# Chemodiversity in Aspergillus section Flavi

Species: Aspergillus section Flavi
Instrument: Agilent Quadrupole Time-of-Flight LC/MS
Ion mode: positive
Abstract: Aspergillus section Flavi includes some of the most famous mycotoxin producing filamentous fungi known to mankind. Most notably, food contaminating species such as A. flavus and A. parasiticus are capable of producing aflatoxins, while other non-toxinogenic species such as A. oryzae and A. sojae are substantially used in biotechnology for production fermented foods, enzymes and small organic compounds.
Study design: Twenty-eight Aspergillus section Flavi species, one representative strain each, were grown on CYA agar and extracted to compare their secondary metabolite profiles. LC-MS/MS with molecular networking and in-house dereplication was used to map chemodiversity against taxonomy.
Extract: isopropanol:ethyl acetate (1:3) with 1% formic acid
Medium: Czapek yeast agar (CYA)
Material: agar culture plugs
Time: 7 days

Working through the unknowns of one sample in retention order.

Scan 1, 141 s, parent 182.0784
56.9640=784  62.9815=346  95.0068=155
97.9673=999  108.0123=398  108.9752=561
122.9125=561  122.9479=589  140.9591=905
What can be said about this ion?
Ion formula probably C7H13NNaO3+. This scan alone may not settle the call. Some main peaks are unassigned, so the spectrum may be mixed.

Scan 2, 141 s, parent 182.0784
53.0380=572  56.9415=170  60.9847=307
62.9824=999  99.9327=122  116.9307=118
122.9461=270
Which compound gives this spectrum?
Ion formula probably C7H13NNaO3+. This scan alone may not settle the call. Some main peaks are unassigned, so the spectrum may be mixed.

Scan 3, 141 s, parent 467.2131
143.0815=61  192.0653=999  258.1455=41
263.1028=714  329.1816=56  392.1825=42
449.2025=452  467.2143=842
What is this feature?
Precursor loses H2O to 449.2025. [M+H]+ of C21H30N4O8; probably Ustiloxin F, CCC1(C)Oc2cc(ccc2O)C(O)C(NC)C(=O)NC(C)C(=O)NC1C(=O)NCC(=O)O or a near isomer. Likely class: Carboxylic acids and derivatives. Confidence 0.71.
Chance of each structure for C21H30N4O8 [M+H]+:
Ustiloxin F, CCC1(C)Oc2cc(ccc2O)C(O)C(NC)C(=O)NC(C)C(=O)NC1C(=O)NCC(=O)O (0.71)
none of these (0.29)

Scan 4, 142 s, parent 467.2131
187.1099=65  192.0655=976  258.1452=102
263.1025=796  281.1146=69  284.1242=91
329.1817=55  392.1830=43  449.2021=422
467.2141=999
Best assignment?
Precursor loses H2O to 449.2021. [M+H]+ of C21H30N4O8; probably Ustiloxin F, CCC1(C)Oc2cc(ccc2O)C(O)C(NC)C(=O)NC(C)C(=O)NC1C(=O)NCC(=O)O or a near isomer. Likely class: Carboxylic acids and derivatives. Confidence 0.71.
Chance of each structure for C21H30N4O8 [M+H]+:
Ustiloxin F, CCC1(C)Oc2cc(ccc2O)C(O)C(NC)C(=O)NC(C)C(=O)NC1C(=O)NCC(=O)O (0.71)
none of these (0.29)

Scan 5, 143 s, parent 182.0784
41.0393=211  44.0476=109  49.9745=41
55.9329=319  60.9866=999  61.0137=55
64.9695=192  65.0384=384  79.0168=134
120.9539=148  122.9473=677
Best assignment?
Ion formula probably C7H13NNaO3+. This scan alone may not settle the call. Some main peaks are unassigned, so the spectrum may be mixed.

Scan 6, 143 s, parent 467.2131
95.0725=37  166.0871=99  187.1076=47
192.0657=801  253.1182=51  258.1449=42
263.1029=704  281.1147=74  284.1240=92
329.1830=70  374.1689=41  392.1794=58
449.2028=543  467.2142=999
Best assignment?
Precursor loses H2O to 449.2028. Main product ions: 449.2028 C21H29N4O7+, 263.1029 C13H15N2O4+, 192.0657 C10H10NO3+. [M+H]+ of C21H30N4O8; probably Ustiloxin F, CCC1(C)Oc2cc(ccc2O)C(O)C(NC)C(=O)NC(C)C(=O)NC1C(=O)NCC(=O)O or a near isomer. Likely class: Carboxylic acids and derivatives. Confidence 0.71.
Chance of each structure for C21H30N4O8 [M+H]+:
Ustiloxin F, CCC1(C)Oc2cc(ccc2O)C(O)C(NC)C(=O)NC(C)C(=O)NC1C(=O)NCC(=O)O (0.71)
none of these (0.29)

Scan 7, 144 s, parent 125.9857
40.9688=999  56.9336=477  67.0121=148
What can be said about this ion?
Reads as inorganic or metal-containing ion. This scan alone may not settle the call. Confidence 0.78.

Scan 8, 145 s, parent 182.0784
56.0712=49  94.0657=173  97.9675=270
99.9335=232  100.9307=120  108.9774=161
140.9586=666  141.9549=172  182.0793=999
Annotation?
Ion formula probably C7H13NNaO3+. This scan alone may not settle the call. Some main peaks are unassigned, so the spectrum may be mixed.

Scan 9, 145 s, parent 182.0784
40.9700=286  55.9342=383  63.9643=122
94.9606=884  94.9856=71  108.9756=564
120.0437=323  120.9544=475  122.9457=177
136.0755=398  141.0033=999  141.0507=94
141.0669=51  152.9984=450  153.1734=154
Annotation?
Ion formula probably C7H13NNaO3+. This scan alone may not settle the call. Some main peaks are unassigned, so the spectrum may be mixed.

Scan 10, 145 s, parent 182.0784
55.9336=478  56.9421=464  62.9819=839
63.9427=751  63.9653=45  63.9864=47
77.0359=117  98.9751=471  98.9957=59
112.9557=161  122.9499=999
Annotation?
Ion formula probably C7H13NNaO3+. This scan alone may not settle the call. Some main peaks are unassigned, so the spectrum may be mixed.

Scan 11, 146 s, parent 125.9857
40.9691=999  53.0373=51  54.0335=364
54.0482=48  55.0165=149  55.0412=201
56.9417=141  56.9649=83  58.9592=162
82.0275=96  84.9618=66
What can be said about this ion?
Reads as inorganic or metal-containing ion. Confidence 0.80.

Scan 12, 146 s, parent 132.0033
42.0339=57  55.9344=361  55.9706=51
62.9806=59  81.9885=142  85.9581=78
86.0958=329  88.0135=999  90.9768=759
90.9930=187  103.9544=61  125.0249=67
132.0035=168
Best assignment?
Probably not a sample metabolite as such: salt cluster ion, C3H4NO2Na2+. This scan alone may not settle the call. Confidence 0.94.

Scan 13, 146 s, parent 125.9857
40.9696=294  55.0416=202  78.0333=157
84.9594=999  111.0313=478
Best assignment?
Reads as inorganic or metal-containing ion. Confidence 0.80.

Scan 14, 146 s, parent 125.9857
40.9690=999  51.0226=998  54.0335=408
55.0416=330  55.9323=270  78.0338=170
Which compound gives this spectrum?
Reads as inorganic or metal-containing ion. This scan alone may not settle the call. Confidence 0.78.

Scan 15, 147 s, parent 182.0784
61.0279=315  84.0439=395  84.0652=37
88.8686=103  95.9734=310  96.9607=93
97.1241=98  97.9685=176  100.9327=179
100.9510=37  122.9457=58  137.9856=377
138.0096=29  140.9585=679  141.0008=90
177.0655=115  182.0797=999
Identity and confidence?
Ion formula probably C7H13NNaO3+. This scan alone may not settle the call. Some main peaks are unassigned, so the spectrum may be mixed.
